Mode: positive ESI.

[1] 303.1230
strong (>30%): 137.0597 [C8H9O2+]
medium (5-30%): 303.1195 [precursor] 282.1761 272.1111 267.1912 265.1070 [C14H17O5+ (loss of C3H2)] 263.0746 263.0423 258.2006 256.1936 255.0996 [C16H15O3+ (loss of CH4O2)] 247.1127 241.0891 240.0975 231.0928 229.0930 227.0990 225.1345 223.1310 219.0506 213.1052 201.1322 198.0626 195.0862 188.0835 184.1025 181.0618 175.1459 169.0874 [C9H13O3+] 165.0692 [C13H9+] 159.1062 147.0814 [C10H11O+] 139.1169 138.0626 133.0690 132.0308
Annotation?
Ion C17H19O5+, likely [M+H]+ of C17H18O5; structure open. A better scan would help confirm this. RT 3.5 min.

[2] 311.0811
strong (>30%): 311.0826 [precursor]
medium (5-30%): 293.2072 245.1030 [C12H13N4O2+ (loss of H2O2S)] 218.0231 [C6H8N3O4S+ (loss of C6H7N)] 156.0751 [C6H10N3O2+] 156.0109 [C6H6NO2S+]
weak (<5%): 309.1781 299.1196 295.1911 294.6759 291.1961 275.1957 257.1587 247.1190 [C12H15N4O2+ (loss of O2S)] 243.1065 235.1583 230.0783 219.1451 211.1678 198.0880 [C8H12N3O3+] 195.1782 193.1220 189.1300 183.1015 [C10H15O3+] 173.1173 173.0680 [C5H9N4O3+] 165.0924 [C10H13O2+] 160.9757 155.0600 154.1319 154.0627 124.0564 109.0655 [C7H9O+] 108.0458 [C6H6NO+] 99.0445 [C5H7O2+] 92.0504 [C6H6N+]
Best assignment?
[M+H]+ of C12H14N4O4S; best candidate, uncertain: Sulfadimethoxine, COc1cc(NS(=O)(=O)c2ccc(N)cc2)nc(OC)n1. Likely class: Benzene and substituted derivatives. RT 3.5 min.
Ranked candidates for C12H14N4O4S [M+H]+: 0.56 Sulfadimethoxine, COc1cc(NS(=O)(=O)c2ccc(N)cc2)nc(OC)n1; 0.17 sulphamoprine, COc1cc(OC)nc(NS(=O)(=O)c2ccc(N)cc2)n1; 0.13 Sulfadoxine, COc1ncnc(NS(=O)(=O)c2ccc(N)cc2)c1OC; 0.14 not listed

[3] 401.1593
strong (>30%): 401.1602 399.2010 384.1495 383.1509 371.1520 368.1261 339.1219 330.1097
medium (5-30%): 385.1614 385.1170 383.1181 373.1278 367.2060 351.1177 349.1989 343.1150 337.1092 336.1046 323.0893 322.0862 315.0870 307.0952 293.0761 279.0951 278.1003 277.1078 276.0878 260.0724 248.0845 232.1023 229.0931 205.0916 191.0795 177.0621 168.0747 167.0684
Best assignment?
Best ion formula, uncertain: C22H25O7+. RT 3.6 min.

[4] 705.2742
strong (>30%): 343.1031 [C15H19O9+] 181.0494 [C9H9O4+]
medium (5-30%): 703.7728 703.7147 685.3825 671.7548 664.6148 365.1870 [C27H25O+] 361.1082 [C22H17O5+] 345.1166 [C15H21O9+] 344.1072 220.1014 200.0591 199.0599 [C9H11O5+] 182.0533 163.0811 137.0568
weak (<5%): 703.3787 686.9840 683.7464 674.7518 663.7012 614.5129 600.0554 583.3240 418.1969 367.2120 [C20H31O6+] 327.1587 [C20H23O4+] 319.1204 230.1163 199.0211 191.1099 160.0498 159.1114 152.1162 133.0623
What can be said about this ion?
Ion C35H45O15+, likely [M+H]+ of C35H44O15; structure open. Likely class: Lignan glycosides. A better scan would help confirm this. RT 3.5 min.
Ranked candidates for C35H44O15 [M+H]+: 0.14 COc1cc(CC(CO)C(CO)Cc2ccc(OC3OC(COC(=O)c4cc(OC)c(O)c(OC)c4)C(O)C(O)C3O)c(OC)c2)ccc1O (in silico); 0.86 not listed

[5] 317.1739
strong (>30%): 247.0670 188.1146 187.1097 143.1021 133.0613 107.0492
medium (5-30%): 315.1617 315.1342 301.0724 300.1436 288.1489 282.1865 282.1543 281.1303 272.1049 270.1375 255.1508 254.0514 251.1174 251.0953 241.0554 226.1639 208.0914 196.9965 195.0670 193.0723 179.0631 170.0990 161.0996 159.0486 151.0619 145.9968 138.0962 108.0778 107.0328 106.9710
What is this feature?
Best ion formula, uncertain: C19H25O4+. A better scan would help confirm this. Much of the strong signal is not assigned to this ion. RT 3.5 min.

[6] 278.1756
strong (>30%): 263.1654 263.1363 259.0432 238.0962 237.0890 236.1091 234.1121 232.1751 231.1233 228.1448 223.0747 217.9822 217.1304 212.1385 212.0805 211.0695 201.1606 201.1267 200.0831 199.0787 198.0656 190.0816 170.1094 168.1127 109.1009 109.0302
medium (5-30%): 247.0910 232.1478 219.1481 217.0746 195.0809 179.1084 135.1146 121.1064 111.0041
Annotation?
Best ion formula, uncertain: C16H24NO3+. RT 3.4 min.

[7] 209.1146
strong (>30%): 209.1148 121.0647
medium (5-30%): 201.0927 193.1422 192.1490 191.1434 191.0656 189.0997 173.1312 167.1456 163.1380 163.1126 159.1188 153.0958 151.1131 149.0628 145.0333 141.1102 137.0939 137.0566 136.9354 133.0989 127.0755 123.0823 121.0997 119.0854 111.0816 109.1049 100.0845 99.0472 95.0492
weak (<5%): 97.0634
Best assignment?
Best ion formula, uncertain: C12H17O3+. A better scan would help confirm this. Much of the strong signal is not assigned to this ion. RT 3.6 min.

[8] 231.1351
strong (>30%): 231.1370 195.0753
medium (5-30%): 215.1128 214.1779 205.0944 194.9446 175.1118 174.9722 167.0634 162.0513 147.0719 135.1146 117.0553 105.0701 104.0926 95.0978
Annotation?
Composition C13H20NaO2+; not identified further. This ion alone may not settle the call. Much of the strong signal is not assigned to this ion. RT 3.6 min.

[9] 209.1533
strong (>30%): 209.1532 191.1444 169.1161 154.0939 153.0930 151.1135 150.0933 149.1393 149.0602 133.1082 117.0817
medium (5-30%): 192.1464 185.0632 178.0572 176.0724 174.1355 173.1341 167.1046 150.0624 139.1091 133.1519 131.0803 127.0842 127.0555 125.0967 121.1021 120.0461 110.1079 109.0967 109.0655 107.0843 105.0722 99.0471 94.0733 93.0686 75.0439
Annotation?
Best ion formula, uncertain: C13H21O2+. Much of the strong signal is not assigned to this ion. RT 3.5 min.

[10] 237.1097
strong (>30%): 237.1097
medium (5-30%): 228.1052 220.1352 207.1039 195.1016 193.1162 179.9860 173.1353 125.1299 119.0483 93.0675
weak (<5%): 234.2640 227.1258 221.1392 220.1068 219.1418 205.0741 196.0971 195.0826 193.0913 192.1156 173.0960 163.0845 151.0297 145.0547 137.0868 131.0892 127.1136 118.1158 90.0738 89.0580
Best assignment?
Best ion formula, uncertain: C11H18NaO4+. This ion alone may not settle the call. RT 3.5 min.

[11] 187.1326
strong (>30%): 187.1336 [precursor] 123.1150 [C9H15+ (loss of CH2O2 + H2O)] 111.0809 [C7H11O+ (loss of C3H8O2)]
medium (5-30%): 173.1146 169.1185 168.0945 159.0660 152.1164 141.1315 140.1137 135.0821 [C9H11O+ (loss of CH8O2)] 129.0475 127.0756 [C7H11O2+ (loss of C3H8O)] 107.0862 [C8H11+ (loss of C2H8O3)] 97.1007 [C7H13+ (loss of C3H6O3)] 95.0842 [C7H11+ (loss of C3H8O3)]
What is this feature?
Ion C10H19O3+, likely [M+H]+ of C10H18O3; structure open. RT 3.6 min.
Ranked candidates for C10H18O3 [M+H]+: 0.06 4-Oxodecanoic acid, CCCCCCC(=O)CCC(=O)O; 0.04 4-[(3S,4R)-4-hydroxyhexan-3-yl]-3-methyloxetan-2-one, CCC(O)C(CC)C1OC(=O)C1C; 0.04 2,5-diethyl-3-methyloxolane-3-carboxylic acid, CCC1CC(C)(C(=O)O)C(CC)O1; 0.86 not listed

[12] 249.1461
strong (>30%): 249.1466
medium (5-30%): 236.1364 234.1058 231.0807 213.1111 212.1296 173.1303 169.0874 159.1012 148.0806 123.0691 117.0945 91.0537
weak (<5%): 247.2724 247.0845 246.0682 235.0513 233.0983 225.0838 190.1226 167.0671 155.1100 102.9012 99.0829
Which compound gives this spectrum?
Composition C13H22NaO3+; not identified further. This ion alone may not settle the call. RT 3.5 min.

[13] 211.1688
strong (>30%): 211.1691 [precursor] 194.1622 193.1584 [C13H21O+ (loss of H2O)] 175.1487 [C13H19+ (loss of 2 H2O)] 151.1523 149.0599 135.1170 [C10H15+ (loss of C3H8O2)] 109.1011 [C8H13+]
medium (5-30%): 195.1620 195.0980 193.0852 186.0891 175.1095 170.0448 165.1588 165.1337 160.0501 155.1030 151.1066 150.1408 149.1347 139.1100 [C9H15O+ (loss of C4H8O)] 136.1211 135.1450 133.0998 [C10H13+ (loss of C3H10O2)] 132.0972 127.0747 [C7H11O2+ (loss of C6H12)] 123.0793 [C8H11O+ (loss of C5H12O)] 119.0868 111.0862 109.0675 107.0850 [C8H11+] 105.0704 [C8H9+] 105.0341 95.0860 [C7H11+] 93.0679
What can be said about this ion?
Ion C13H23O2+, likely [M+H]+ of C13H22O2; structure open. RT 3.6 min.

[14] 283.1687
strong (>30%): 283.1689 [precursor] 189.1273 [C13H17O+ (loss of C6H6O)] 107.0496 [C7H7O+]
medium (5-30%): 267.1629 265.1540 240.1257 218.0206 180.1120 147.0804 [C10H11O+] 121.0868 107.0864 [C8H11+] 99.0811 [C6H11O+] 99.0395
weak (<5%): 281.1563 265.1909 263.1544 263.1139 249.0547 247.1745 245.1323 239.1084 [C16H15O2+ (loss of C3H8)] 190.1316 189.2124 183.1020 183.0236 175.1120 [C12H15O+] 173.1594 166.0971 161.0909 160.0826 134.0635 133.0648 131.0850 [C10H11+] 123.0693 108.0500 95.0688
What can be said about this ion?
Ion C19H23O2+, likely [M+H]+ of C19H22O2; structure open. RT 3.6 min.

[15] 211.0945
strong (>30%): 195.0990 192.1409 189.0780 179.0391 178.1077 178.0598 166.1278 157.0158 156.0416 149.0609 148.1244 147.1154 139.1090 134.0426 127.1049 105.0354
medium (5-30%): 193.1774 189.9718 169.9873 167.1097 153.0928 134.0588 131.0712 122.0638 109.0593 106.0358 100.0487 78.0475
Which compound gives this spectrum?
Fragments with one fitting formula: 100.0487 C3H6N3O+. Ranked ion formulas (unconfirmed): C11H15O4+, score 0.13. RT 3.4 min.

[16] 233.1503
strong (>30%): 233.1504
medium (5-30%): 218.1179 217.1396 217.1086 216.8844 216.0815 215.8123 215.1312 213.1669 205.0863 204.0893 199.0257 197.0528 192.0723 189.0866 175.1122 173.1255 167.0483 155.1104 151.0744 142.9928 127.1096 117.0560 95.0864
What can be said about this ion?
Composition C13H22NaO2+; not identified further. This ion alone may not settle the call. RT 3.6 min.

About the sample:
Sample origin: Homo sapiens
Instrument: maXis
Clinical group: healthy
Time: Week 8
Material: skin swab, upper back
Method: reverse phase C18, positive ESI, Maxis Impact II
Study: Lululemon clothes study
Keywords: clothes, beauty
